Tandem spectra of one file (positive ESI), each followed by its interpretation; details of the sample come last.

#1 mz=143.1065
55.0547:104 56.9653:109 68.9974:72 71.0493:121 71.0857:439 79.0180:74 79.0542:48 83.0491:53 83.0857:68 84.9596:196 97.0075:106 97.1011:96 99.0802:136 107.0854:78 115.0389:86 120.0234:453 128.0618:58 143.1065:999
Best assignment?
The ion is C8H15O2+. Eluted at 166 s.
Peak formulas, by exact mass: 55.0547: C4H7+ (loss of C4H8O2) | 71.0493: C4H7O+ (loss of C4H8O) | 71.0857: C5H11+ (loss of C3H4O2) | 79.0542: C6H7+ (loss of C2H8O2) | 83.0491: C5H7O+ (loss of C3H8O) | 83.0857: C6H11+ (loss of C2H4O2) | 97.1011: C7H13+ (loss of CH2O2) | 99.0802: C6H11O+ (loss of C2H4O) | 107.0854: C8H11+ (loss of 2 H2O) | 143.1065: C8H15O2+ precursor

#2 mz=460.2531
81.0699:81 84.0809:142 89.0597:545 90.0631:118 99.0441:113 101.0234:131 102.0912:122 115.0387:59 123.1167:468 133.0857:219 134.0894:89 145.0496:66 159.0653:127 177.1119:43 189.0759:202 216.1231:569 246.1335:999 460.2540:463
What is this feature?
Ion C22H38NO9+, likely [M+H]+ of C22H37NO9; structure open. Eluted at 166 s.
Candidates for C22H37NO9 [M+H]+, with the chance of each: COC(=O)CCC(=O)OC1CC(C)(C)N(CCOC(=O)CCC(=O)OCCO)C(C)(C)C1 (in silico) 0.20 | other 0.80
Peak formulas, by exact mass: 81.0699: C6H9+ | 84.0809: C5H10N+ | 89.0597: C4H9O2+ | 99.0441: C5H7O2+ | 101.0234: C4H5O3+ | 102.0912: C5H12NO+ | 115.0387: C5H7O3+ | 123.1167: C9H15+ | 133.0857: C6H13O3+ | 145.0496: C6H9O4+ | 159.0653: C7H11O4+ | 177.1119: C8H17O4+ | 189.0759: C8H13O5+ | 216.1231: C10H18NO4+ | 246.1335: C11H20NO5+ | 460.2540: C22H38NO9+ precursor

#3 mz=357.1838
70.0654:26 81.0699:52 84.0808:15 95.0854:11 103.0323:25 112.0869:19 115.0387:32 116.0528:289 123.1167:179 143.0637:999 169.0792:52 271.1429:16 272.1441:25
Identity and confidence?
Ion formula probably C17H29N2O4S+. This ion alone may not settle the call. Eluted at 169 s.
Peak formulas, by exact mass: 81.0699: C6H9+ | 116.0528: C5H10NS+ | 123.1167: C9H15+ | 143.0637: C6H11N2S+ | 169.0792: C8H13N2S+ (loss of C9H16O4)

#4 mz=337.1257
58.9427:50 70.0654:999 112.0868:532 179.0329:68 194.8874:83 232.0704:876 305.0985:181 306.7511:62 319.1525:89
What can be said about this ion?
Neutral losses: CH4O to 305.0985. Small ions: 112.0868 C5H10N3+, 70.0654 C4H8N+. Possible markers: 70.0654 (proline immonium). Ranked ion formulas (unconfirmed): C13H17N6O5+ (score 0.23, explains 76%). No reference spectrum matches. Eluted at 170 s.

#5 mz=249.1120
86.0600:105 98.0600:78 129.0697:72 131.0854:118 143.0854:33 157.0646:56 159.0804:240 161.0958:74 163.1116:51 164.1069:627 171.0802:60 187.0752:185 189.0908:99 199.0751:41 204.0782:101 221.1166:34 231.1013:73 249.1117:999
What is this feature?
The ion is C14H17O4+. This scan alone may not settle the call. Eluted at 170 s.
Peak formulas, by exact mass: 129.0697: C10H9+ (loss of C4H8O4) | 131.0854: C10H11+ (loss of C4H6O4) | 143.0854: C11H11+ (loss of C3H6O4) | 157.0646: C11H9O+ (loss of C3H8O3) | 159.0804: C11H11O+ (loss of C3H6O3) | 161.0958: C11H13O+ (loss of C3H4O3) | 163.1116: C11H15O+ (loss of C3H2O3) | 171.0802: C12H11O+ (loss of C2H6O3) | 187.0752: C12H11O2+ (loss of C2H6O2) | 189.0908: C12H13O2+ (loss of C2H4O2) | 199.0751: C13H11O2+ (loss of CH6O2) | 204.0782: C12H12O3+• | 221.1166: C13H17O3+ (loss of CO) | 231.1013: C14H15O3+ (loss of H2O) | 249.1117: C14H17O4+ precursor

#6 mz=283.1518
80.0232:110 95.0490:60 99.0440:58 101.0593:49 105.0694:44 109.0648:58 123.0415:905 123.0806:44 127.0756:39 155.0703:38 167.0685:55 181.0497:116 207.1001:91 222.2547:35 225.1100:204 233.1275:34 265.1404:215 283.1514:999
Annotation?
Ion formula probably C13H24NaO5+. This scan alone may not settle the call. Eluted at 172 s.
Peak formulas, by exact mass: 95.0490: C6H7O+ (loss of C7H17NaO4) | 99.0440: C5H7O2+ (loss of C8H17NaO3) | 101.0593: C5H9O2+ (loss of C8H15NaO3) | 105.0694: C8H9+ (loss of C5H15NaO5) | 109.0648: C7H9O+ (loss of C6H15NaO4) | 123.0415: C5H8NaO2+ (loss of C8H16O3) | 123.0806: C8H11O+ (loss of C5H13NaO4) | 127.0756: C7H11O2+ (loss of C6H13NaO3) | 155.0703: C8H11O3+ (loss of C5H13NaO2) | 167.0685: C7H12NaO3+ (loss of C6H12O2) | 225.1100: C10H18NaO4+ (loss of C3H6O) | 265.1404: C13H22NaO4+ (loss of H2O) | 283.1514: C13H24NaO5+ precursor

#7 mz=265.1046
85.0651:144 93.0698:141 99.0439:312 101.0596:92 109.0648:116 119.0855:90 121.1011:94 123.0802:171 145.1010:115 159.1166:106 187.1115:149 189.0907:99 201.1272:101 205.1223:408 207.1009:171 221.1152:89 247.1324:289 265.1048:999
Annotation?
Ion C12H18NaO5+, likely [M+Na]+ of C12H18O5; structure open. Eluted at 174 s.
Peak formulas, by exact mass: 85.0651: C5H9O+ (loss of C7H9NaO4) | 93.0698: C7H9+ (loss of C5H9NaO5) | 99.0439: C5H7O2+ (loss of C7H11NaO3) | 101.0596: C5H9O2+ (loss of C7H9NaO3) | 109.0648: C7H9O+ (loss of C5H9NaO4) | 119.0855: C9H11+ (loss of C3H7NaO5) | 121.1011: C9H13+ (loss of C3H5NaO5) | 123.0802: C8H11O+ (loss of C4H7NaO4) | 145.1010: C11H13+ (loss of CH5NaO5) | 189.0907: C12H13O2+ (loss of H5NaO3) | 207.1009: C12H15O3+ (loss of H3NaO2) | 221.1152: C11H18NaO3+ (loss of CO2) | 265.1048: C12H18NaO5+ precursor

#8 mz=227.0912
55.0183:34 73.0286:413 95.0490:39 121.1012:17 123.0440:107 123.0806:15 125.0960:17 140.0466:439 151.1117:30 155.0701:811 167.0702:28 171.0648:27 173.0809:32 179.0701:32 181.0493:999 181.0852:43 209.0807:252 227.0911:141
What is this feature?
Tentatively COc1cc(C(=O)CCO)cc(OC)c1O or a related isomer (C11H14O5, [M+H]+). Class: Organooxygen compounds. Eluted at 175 s.
Candidates for C11H14O5 [M+H]+, with the chance of each: COc1cc(C(=O)CCO)cc(OC)c1O 0.43 | other 0.57
Peak formulas, by exact mass: 73.0286: C3H5O2+ (loss of C8H10O3) | 123.0440: C7H7O2+ (loss of C4H8O3) | 140.0466: C7H8O3+• | 155.0701: C8H11O3+ (loss of C3H4O2) | 181.0493: C9H9O4+ (loss of C2H6O) | 181.0852: C10H13O3+ (loss of CH2O2) | 209.0807: C11H13O4+ (loss of H2O) | 227.0911: C11H15O5+ precursor

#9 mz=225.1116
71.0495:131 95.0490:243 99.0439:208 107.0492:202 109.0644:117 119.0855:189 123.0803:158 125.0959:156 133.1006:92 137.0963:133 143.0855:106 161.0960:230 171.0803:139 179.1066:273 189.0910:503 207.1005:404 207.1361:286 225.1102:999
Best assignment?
Neutral losses: H2O to 207.1005, 2 H2O to 189.0910, CH2O2 to 179.1066, CH2O2 + H2O to 161.0960. Small ions: 137.0963 C9H13O+, 133.1006 C10H13+, 125.0959 C8H13O+, 123.0803 C8H11O+, 119.0855 C9H11+, 109.0644 C7H9O+, 107.0492 C7H7O+, 99.0439 C5H7O2+, 95.0490 C6H7O+, 71.0495 C4H7O+. Formula: undetermined. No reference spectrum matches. Eluted at 177 s.

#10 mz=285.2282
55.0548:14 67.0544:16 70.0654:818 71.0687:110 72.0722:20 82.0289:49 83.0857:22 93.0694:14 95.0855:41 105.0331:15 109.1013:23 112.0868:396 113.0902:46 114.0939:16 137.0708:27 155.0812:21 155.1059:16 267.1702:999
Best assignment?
Small ions: 112.0868 C5H10N3+, 70.0654 C4H8N+. Possible markers: 70.0654 (proline immonium). Formula: undetermined. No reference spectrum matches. Eluted at 177 s.

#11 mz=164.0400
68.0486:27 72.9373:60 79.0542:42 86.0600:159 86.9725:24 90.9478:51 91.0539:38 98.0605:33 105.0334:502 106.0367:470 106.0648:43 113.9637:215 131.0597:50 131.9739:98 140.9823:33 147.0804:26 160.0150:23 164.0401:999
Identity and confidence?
Small ions: 98.0605 C5H8NO+, 91.0539 C7H7+. Formula: undetermined. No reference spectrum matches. Eluted at 178 s.

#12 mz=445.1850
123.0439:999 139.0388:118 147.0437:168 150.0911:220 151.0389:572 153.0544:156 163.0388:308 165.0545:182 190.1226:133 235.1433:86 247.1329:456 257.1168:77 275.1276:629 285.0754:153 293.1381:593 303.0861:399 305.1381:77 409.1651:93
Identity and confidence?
Ion C24H29O8+, likely [M+H]+ of C24H28O8; structure open. Class: Flavonoids. Eluted at 182 s.
Peak formulas, by exact mass: 123.0439: C7H7O2+ | 139.0388: C7H7O3+ | 147.0437: C9H7O2+ | 151.0389: C8H7O3+ | 153.0544: C8H9O3+ | 163.0388: C9H7O3+ | 165.0545: C9H9O3+ | 247.1329: C15H19O3+ (loss of C9H10O5) | 257.1168: C16H17O3+ (loss of C8H12O5) | 275.1276: C16H19O4+ (loss of C8H10O4) | 285.0754: C16H13O5+ (loss of C8H16O3) | 293.1381: C16H21O5+ (loss of C8H8O3) | 303.0861: C16H15O6+ (loss of C8H14O2) | 305.1381: C17H21O5+ (loss of C7H8O3) | 409.1651: C24H25O6+ (loss of 2 H2O)

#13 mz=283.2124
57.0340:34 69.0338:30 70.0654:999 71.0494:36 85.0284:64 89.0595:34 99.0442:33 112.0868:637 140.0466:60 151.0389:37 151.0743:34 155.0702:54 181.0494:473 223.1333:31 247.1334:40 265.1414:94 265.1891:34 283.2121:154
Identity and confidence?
Small ions: 112.0868 C5H10N3+, 70.0654 C4H8N+. Possible markers: 70.0654 (proline immonium). Formula: undetermined. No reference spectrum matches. Eluted at 182 s.

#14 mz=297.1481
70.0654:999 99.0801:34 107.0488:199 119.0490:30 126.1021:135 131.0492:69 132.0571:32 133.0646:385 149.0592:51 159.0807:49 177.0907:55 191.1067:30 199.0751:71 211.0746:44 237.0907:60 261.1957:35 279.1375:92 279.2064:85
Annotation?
Small ions: 126.1021 C6H12N3+, 107.0488 C7H7O+, 70.0654 C4H8N+. Possible markers: 70.0654 (proline immonium). Formula: undetermined. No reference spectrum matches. Eluted at 184 s.

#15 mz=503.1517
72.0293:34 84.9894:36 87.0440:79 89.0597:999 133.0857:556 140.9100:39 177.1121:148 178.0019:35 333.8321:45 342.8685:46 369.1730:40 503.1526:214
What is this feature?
Ranked ion formulas (unconfirmed): C23H28NaO11+ (score 0.83, explains 73%). Top candidate: [M+Na]+ of C23H28O11. Assuming C23H28NaO11+: peaks explained: 177.1121 C8H17O4+, 133.0857 C6H13O3+, 89.0597 C4H9O2+, 87.0440 C4H7O2+. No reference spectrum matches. Eluted at 187 s.

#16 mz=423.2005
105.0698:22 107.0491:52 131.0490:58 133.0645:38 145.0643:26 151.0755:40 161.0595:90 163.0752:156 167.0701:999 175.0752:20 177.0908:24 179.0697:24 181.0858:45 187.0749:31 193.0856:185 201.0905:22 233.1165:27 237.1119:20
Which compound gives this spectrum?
[M+H]+ of C22H30O8; best candidate, uncertain: 5,5'-Dimethoxysecoisolariciresinol, COc1cc(CC(CO)C(CO)Cc2cc(OC)c(O)c(OC)c2)cc(OC)c1O. Class: Dibenzylbutane lignans. Eluted at 190 s.
Candidates for C22H30O8 [M+H]+, with the chance of each: 5,5'-Dimethoxysecoisolariciresinol, COc1cc(CC(CO)C(CO)Cc2cc(OC)c(O)c(OC)c2)cc(OC)c1O 0.56 | COc1cc(CC(O)C(O)CC(O)CCc2cc(OC)c(O)c(OC)c2)ccc1O 0.04 | other 0.40
Peak formulas, by exact mass: 107.0491: C7H7O+ | 131.0490: C9H7O+ | 151.0755: C9H11O2+ | 161.0595: C10H9O2+ | 163.0752: C10H11O2+ | 167.0701: C9H11O3+ | 181.0858: C10H13O3+ | 193.0856: C11H13O3+

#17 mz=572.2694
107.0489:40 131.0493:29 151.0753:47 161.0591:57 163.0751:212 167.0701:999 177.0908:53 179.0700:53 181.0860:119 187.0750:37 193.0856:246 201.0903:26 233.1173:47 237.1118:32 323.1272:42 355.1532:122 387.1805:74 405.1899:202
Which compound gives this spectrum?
Tentatively Ssioriside, COc1cc(CC(CO)C(COC2OCC(O)C(O)C2O)Cc2cc(OC)c(O)c(OC)c2)cc(OC)c1O or a related isomer (C27H38O12, [M+NH4]+). Class: Lignan glycosides. Eluted at 191 s.
Candidates for C27H38O12 [M+NH4]+, with the chance of each: Ssioriside, COc1cc(CC(CO)C(COC2OCC(O)C(O)C2O)Cc2cc(OC)c(O)c(OC)c2)cc(OC)c1O 0.69 | other 0.31
Peak formulas, by exact mass: 151.0753: C9H11O2+ | 161.0591: C10H9O2+ | 163.0751: C10H11O2+ | 167.0701: C9H11O3+ | 177.0908: C11H13O2+ | 179.0700: C10H11O3+ | 181.0860: C10H13O3+ | 193.0856: C11H13O3+ | 233.1173: C14H17O3+ | 405.1899: C22H29O7+ (loss of C5H13NO5)

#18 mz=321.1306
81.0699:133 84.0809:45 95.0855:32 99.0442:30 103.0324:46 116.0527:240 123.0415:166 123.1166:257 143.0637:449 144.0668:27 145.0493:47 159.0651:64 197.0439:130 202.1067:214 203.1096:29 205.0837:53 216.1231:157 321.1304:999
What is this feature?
Small ions: 159.0651 C7H11O4+, 145.0493 C6H9O4+, 123.1166 C9H15+, 99.0442 C5H7O2+, 95.0855 C7H11+, 84.0809 C5H10N+, 81.0699 C6H9+. Formula: undetermined. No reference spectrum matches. Eluted at 191 s.

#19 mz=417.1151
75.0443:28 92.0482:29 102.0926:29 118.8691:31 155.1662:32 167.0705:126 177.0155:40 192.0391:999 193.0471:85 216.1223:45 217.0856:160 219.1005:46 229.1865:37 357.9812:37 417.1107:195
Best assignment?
Ion formula probably C19H22NaO9+. Eluted at 192 s.
Peak formulas, by exact mass: 167.0705: C9H11O3+ | 192.0391: C8H9NaO4+• | 193.0471: C8H10NaO4+ | 217.0856: C13H13O3+ | 219.1005: C13H15O3+ (loss of C6H7NaO6) | 417.1107: C19H22NaO9+ precursor

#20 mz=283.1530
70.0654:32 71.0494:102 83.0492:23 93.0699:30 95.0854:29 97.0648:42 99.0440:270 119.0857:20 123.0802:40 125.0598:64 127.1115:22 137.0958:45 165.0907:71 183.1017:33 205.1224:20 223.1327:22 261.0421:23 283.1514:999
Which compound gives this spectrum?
Neutral losses: C6H10O4 to 137.0958. Small ions: 137.0958 C9H13O+, 127.1115 C8H15O+, 125.0598 C7H9O2+, 123.0802 C8H11O+, 119.0857 C9H11+, 99.0440 C5H7O2+, 97.0648 C6H9O+, 95.0854 C7H11+, 93.0699 C7H9+, 83.0492 C5H7O+, 71.0494 C4H7O+, 70.0654 C4H8N+. Formula: undetermined. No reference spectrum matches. Eluted at 197 s.

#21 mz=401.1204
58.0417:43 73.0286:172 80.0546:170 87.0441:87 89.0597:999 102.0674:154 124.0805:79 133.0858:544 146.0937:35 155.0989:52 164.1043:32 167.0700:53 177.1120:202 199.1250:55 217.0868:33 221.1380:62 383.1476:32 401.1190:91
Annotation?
Ion C19H22NaO8+, likely [M+Na]+ of C19H22O8; structure open. This scan alone may not settle the call. Eluted at 198 s.
Peak formulas, by exact mass: 73.0286: C3H5O2+ | 87.0441: C4H7O2+ | 89.0597: C4H9O2+ | 133.0858: C6H13O3+ | 167.0700: C9H11O3+ | 177.1120: C8H17O4+ | 401.1190: C19H22NaO8+ precursor

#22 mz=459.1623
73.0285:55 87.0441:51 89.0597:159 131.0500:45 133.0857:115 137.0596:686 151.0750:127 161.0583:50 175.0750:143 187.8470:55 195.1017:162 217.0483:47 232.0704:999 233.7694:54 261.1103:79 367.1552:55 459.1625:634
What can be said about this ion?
Ion C22H28NaO9+, likely [M+Na]+ of C22H28O9; structure open. Eluted at 199 s.
Candidates for C22H28O9 [M+Na]+, with the chance of each: COc1cc(C(O)C(CO)Oc2c(OC)cc(C=CCO)cc2OC)cc(OC)c1O 0.52 | other 0.48
Peak formulas, by exact mass: 73.0285: C3H5O2+ | 87.0441: C4H7O2+ | 89.0597: C4H9O2+ | 131.0500: C9H7O+ | 133.0857: C6H13O3+ | 137.0596: C8H9O2+ | 151.0750: C9H11O2+ | 175.0750: C11H11O2+ | 195.1017: C11H15O3+ | 232.0704: C11H13NaO4+• | 261.1103: C13H18NaO4+ (loss of C9H10O5) | 459.1625: C22H28NaO9+ precursor

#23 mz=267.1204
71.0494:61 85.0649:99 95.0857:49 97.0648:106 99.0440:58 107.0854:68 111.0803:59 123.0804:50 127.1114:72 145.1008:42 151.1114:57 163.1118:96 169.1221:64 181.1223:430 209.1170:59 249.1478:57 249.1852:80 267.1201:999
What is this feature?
Ion C12H20NaO5+, likely [M+Na]+ of C12H20O5; structure open. This scan alone may not settle the call. Eluted at 204 s.
Peak formulas, by exact mass: 71.0494: C4H7O+ (loss of C8H13NaO4) | 85.0649: C5H9O+ (loss of C7H11NaO4) | 95.0857: C7H11+ (loss of C5H9NaO5) | 97.0648: C6H9O+ (loss of C6H11NaO4) | 99.0440: C5H7O2+ (loss of C7H13NaO3) | 107.0854: C8H11+ (loss of C4H9NaO5) | 111.0803: C7H11O+ (loss of C5H9NaO4) | 123.0804: C8H11O+ (loss of C4H9NaO4) | 127.1114: C8H15O+ (loss of C4H5NaO4) | 145.1008: C11H13+ (loss of CH7NaO5) | 151.1114: C10H15O+ (loss of C2H5NaO4) | 163.1118: C11H15O+ (loss of CH5NaO4) | 169.1221: C10H17O2+ (loss of C2H3NaO3) | 181.1223: C11H17O2+ (loss of CH3NaO3) | 209.1170: C12H17O3+ (loss of H3NaO2) | 267.1201: C12H20NaO5+ precursor

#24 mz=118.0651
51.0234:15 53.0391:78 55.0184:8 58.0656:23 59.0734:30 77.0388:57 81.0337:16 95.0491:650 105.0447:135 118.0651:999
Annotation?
Ion formula probably C8H8N+. Eluted at 206 s.

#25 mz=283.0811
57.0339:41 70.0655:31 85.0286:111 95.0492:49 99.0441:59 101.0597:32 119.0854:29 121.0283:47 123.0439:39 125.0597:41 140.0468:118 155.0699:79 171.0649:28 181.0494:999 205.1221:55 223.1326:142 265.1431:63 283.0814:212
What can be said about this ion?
Ion C13H15O7+, likely [M+H]+ of C13H14O7; structure open. Class: Benzene and substituted derivatives. Eluted at 207 s.
Candidates for C13H14O7 [M+H]+, with the chance of each: COc1cc(C(=O)OC2COC(=O)C2)cc(OC)c1O (in silico) 0.19 | other 0.81
Peak formulas, by exact mass: 57.0339: C3H5O+ | 85.0286: C4H5O2+ (loss of C9H10O5) | 95.0492: C6H7O+ (loss of C7H8O6) | 99.0441: C5H7O2+ (loss of C8H8O5) | 121.0283: C7H5O2+ (loss of C6H10O5) | 125.0597: C7H9O2+ (loss of C6H6O5) | 140.0468: C7H8O3+• | 155.0699: C8H11O3+ (loss of C5H4O4) | 181.0494: C9H9O4+ (loss of C4H6O3) | 283.0814: C13H15O7+ precursor

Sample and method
Mass spectrometer: Q Exactive
Method: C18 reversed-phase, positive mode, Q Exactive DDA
Run type: blank
Project: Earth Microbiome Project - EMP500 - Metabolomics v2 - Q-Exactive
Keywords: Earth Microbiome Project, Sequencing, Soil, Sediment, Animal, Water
